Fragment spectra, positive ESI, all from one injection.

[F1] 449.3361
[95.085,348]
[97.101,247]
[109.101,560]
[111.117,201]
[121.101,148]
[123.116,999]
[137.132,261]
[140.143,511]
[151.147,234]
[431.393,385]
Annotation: Ranked ion formulas (unconfirmed): C26H45N2O4+, score 0.65. Top candidate: [M+H]+ of C26H44N2O4. Assuming C26H45N2O4+: peaks explained: 151.147 C11H19+, 140.143 C9H18N+, 137.132 C10H17+, 123.116 C9H15+, 121.101 C9H13+, 111.117 C8H15+, 109.101 C8H13+, 97.101 C7H13+, 95.085 C7H11+. It comes off at 2042 s.

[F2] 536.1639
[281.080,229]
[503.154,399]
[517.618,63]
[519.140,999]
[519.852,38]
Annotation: Likely siloxane background ion. A better scan would help confirm this. (p = 0.93). It comes off at 2044 s.

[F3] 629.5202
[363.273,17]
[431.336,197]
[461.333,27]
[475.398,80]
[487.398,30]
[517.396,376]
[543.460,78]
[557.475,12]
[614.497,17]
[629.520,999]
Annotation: Likely inorganic or metal-containing ion. A better scan would help confirm this. (p = 0.78). It comes off at 2049 s.

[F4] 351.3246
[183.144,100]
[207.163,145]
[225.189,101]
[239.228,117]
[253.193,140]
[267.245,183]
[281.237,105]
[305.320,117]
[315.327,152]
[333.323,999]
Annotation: The ion is C23H43O2+. A better scan would help confirm this. Some main peaks are unassigned, so the spectrum may be mixed. It comes off at 2050 s.

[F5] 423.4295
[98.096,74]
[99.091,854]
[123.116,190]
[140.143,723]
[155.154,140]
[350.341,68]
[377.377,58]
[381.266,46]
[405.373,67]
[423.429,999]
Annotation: Ion C27H55N2O+, likely [M+H]+ of C27H54N2O; structure open. (p = 0.82). It comes off at 2056 s.
Possible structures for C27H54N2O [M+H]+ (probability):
  N-(2,2,6,6-tetramethylpiperidin-4-yl)octadecanamide, CCCCCCCCCCCCCCCCCC(=O)NC1CC(C)(C)NC(C)(C)C1 46%
  none of these 54%
Annotated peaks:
  m/z 98.096 C6H12N+
  m/z 99.091 C5H11N2+
  m/z 123.116 C9H15+
  m/z 140.143 C9H18N+
  m/z 155.154 C9H19N2+
  m/z 350.341 C23H44NO+ loss of C4H11N
  m/z 377.377 C26H49O+ loss of CH6N2
  m/z 423.429 precursor

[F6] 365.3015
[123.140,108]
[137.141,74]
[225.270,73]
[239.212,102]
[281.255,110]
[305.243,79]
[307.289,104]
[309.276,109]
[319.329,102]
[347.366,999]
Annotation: The ion is C23H41O3+. A better scan would help confirm this. Some main peaks are unassigned, so the spectrum may be mixed. It comes off at 2064 s.

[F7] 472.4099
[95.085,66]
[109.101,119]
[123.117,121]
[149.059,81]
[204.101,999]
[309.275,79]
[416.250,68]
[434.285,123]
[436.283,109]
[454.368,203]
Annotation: Small ions: 123.117 C9H15+, 109.101 C8H13+, 95.085 C7H11+. It comes off at 2072 s.

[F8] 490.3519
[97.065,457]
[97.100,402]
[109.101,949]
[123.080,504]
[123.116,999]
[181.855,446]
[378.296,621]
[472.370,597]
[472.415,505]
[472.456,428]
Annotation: Ion formula probably C29H48NO5+. It comes off at 2075 s.

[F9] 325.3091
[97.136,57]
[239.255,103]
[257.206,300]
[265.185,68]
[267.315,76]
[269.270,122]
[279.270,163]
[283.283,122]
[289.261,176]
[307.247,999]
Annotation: Ion formula probably C21H41O2+. A better scan would help confirm this. Some main peaks are unassigned, so the spectrum may be mixed. It comes off at 2088 s.

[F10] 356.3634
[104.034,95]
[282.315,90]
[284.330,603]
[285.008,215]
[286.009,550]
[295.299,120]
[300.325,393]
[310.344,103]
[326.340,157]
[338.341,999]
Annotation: Small ions: 104.034 C3H6NO3+. It comes off at 2101 s.

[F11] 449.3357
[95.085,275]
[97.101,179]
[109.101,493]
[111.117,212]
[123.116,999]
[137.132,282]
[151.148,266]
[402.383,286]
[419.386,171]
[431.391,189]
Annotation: Ranked ion formulas (unconfirmed): C26H45N2O4+, score 0.54. Top candidate: [M+H]+ of C26H44N2O4. Assuming C26H45N2O4+: fragment formulas: 151.148 C11H19+, 137.132 C10H17+, 123.116 C9H15+, 111.117 C8H15+, 109.101 C8H13+, 97.101 C7H13+, 95.085 C7H11+. It comes off at 2106 s.

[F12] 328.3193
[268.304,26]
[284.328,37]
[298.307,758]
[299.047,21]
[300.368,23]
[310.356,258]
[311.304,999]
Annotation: Ion formula probably C20H42NO2+. It comes off at 2114 s.

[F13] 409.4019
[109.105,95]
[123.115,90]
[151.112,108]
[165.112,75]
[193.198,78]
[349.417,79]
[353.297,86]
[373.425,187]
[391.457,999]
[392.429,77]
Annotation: The ion is C27H53O2+. A better scan would help confirm this. Some main peaks are unassigned, so the spectrum may be mixed. It comes off at 2123 s.

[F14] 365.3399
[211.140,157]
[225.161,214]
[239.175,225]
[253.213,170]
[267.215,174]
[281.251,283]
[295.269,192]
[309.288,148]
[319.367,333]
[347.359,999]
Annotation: The ion is C24H45O2+. A better scan would help confirm this. Some main peaks are unassigned, so the spectrum may be mixed. It comes off at 2125 s.

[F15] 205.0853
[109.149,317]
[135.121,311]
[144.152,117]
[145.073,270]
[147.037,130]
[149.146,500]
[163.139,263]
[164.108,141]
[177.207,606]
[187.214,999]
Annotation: The ion is C12H13O3+. A better scan would help confirm this. Some main peaks are unassigned, so the spectrum may be mixed. It comes off at 2133 s.

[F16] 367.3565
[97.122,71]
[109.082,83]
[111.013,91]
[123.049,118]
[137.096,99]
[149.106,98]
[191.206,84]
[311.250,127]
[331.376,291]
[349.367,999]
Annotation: The ion is C24H47O2+. A better scan would help confirm this. Some main peaks are unassigned, so the spectrum may be mixed. It comes off at 2138 s.

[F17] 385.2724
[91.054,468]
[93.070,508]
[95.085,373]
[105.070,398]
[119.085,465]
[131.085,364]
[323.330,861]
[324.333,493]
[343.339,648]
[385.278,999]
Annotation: Ion formula probably C25H37O3+. (p = 0.81). It comes off at 2138 s.
Annotated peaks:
  m/z 91.054 C7H7+
  m/z 93.070 C7H9+
  m/z 95.085 C7H11+
  m/z 105.070 C8H9+
  m/z 119.085 C9H11+
  m/z 131.085 C10H11+

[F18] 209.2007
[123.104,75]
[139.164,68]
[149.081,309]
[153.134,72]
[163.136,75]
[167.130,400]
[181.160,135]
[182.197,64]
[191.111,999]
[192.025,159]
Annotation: The ion is C13H25N2+. A better scan would help confirm this. Some main peaks are unassigned, so the spectrum may be mixed. It comes off at 2156 s.

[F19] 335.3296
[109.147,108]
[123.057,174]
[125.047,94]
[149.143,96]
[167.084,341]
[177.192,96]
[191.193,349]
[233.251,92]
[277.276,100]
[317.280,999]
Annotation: The ion is C23H43O+. A better scan would help confirm this. Some main peaks are unassigned, so the spectrum may be mixed. It comes off at 2162 s.

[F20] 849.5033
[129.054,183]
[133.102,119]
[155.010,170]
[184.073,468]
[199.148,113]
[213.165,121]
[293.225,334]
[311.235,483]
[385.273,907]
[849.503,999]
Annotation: Not annotated. It comes off at 2167 s.

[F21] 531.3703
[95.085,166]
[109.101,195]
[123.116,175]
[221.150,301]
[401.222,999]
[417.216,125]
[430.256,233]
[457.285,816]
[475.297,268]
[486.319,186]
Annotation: Small ions: 123.116 C9H15+, 109.101 C8H13+, 95.085 C7H11+. It comes off at 2175 s.

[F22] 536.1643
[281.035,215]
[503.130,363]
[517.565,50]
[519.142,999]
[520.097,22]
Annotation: Likely siloxane background ion. A better scan would help confirm this. (p = 0.93). It comes off at 2179 s.

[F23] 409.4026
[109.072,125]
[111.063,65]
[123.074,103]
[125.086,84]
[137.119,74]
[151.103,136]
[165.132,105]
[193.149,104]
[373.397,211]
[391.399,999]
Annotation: The ion is C27H53O2+. A better scan would help confirm this. Some main peaks are unassigned, so the spectrum may be mixed. It comes off at 2190 s.

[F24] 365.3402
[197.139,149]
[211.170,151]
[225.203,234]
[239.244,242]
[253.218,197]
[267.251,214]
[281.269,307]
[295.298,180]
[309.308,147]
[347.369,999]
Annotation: The ion is C24H45O2+. A better scan would help confirm this. Some main peaks are unassigned, so the spectrum may be mixed. It comes off at 2191 s.

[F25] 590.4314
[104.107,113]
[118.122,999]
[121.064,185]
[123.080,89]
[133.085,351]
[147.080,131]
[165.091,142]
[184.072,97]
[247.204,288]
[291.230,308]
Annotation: Small ions: 123.080 C8H11O+, 118.122 C6H16NO+, 104.107 C5H14NO+. Ranked ion formulas (unconfirmed): C35H61NO4P+, score 0.16. It comes off at 2203 s.

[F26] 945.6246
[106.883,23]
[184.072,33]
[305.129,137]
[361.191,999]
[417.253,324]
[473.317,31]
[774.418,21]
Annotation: Ion formula probably C58H91O6P2+. (p = 0.65). It comes off at 2211 s.
Possible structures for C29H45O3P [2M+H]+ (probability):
  bis(2,4-ditert-butylphenyl) methyl phosphite, COP(Oc1ccc(C(C)(C)C)cc1C(C)(C)C)Oc1ccc(C(C)(C)C)cc1C(C)(C)C 29%
  CC(C)(C)c1ccc(OP(C)(=O)Oc2ccc(C(C)(C)C)cc2C(C)(C)C)c(C(C)(C)C)c1 11%
  none of these 60%
Annotated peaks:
  m/z 305.129 C17H22O3P+

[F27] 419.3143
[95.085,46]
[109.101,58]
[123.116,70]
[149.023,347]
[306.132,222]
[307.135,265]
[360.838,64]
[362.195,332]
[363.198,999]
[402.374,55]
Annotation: Ion C26H43O4+, likely [M+H]+ of C26H42O4; structure open. Some main peaks are unassigned, so the spectrum may be mixed. It comes off at 2217 s.

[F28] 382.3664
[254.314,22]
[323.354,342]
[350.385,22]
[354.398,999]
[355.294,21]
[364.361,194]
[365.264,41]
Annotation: Ion formula probably C24H48NO2+. Some main peaks are unassigned, so the spectrum may be mixed. It comes off at 2220 s.

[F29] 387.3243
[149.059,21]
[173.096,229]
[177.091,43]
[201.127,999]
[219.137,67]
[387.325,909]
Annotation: Ion formula probably C24H44NaO2+. This ion alone may not settle the call. It comes off at 2220 s.

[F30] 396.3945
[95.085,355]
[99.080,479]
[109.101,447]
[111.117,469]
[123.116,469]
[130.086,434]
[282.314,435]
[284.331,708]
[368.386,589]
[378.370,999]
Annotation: Small ions: 123.116 C9H15+, 111.117 C8H15+, 109.101 C8H13+, 95.085 C7H11+. It comes off at 2232 s.

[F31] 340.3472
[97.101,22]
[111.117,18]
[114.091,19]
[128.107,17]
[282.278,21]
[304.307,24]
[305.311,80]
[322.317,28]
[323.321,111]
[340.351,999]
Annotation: Ion formula probably C22H44NO+. What was isolated is the M+2 isotope of that ion. It comes off at 2240 s.

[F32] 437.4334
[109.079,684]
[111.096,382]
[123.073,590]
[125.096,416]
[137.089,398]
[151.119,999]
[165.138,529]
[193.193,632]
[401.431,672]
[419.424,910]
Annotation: Ion formula probably C29H57O2+. Some main peaks are unassigned, so the spectrum may be mixed. It comes off at 2247 s.

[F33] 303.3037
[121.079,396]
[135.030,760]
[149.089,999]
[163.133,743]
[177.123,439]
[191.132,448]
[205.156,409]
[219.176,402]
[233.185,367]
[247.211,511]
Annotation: The ion is C22H39+. A better scan would help confirm this. Some main peaks are unassigned, so the spectrum may be mixed. It comes off at 2251 s.

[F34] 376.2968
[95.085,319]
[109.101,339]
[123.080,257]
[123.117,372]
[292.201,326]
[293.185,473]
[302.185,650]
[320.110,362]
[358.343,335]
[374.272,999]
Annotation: Small ions: 123.117 C9H15+, 123.080 C8H11O+, 109.101 C8H13+, 95.085 C7H11+. It comes off at 2258 s.

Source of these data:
Species: Homo sapiens
MS platform: LTQ Orbitrap Velos
This injection: material: primary lung fibroblasts; time: 24 h; method: lipidomics LC-MS/MS, HSST3 column, positive mode; treatment: mock infection (control)
Dataset: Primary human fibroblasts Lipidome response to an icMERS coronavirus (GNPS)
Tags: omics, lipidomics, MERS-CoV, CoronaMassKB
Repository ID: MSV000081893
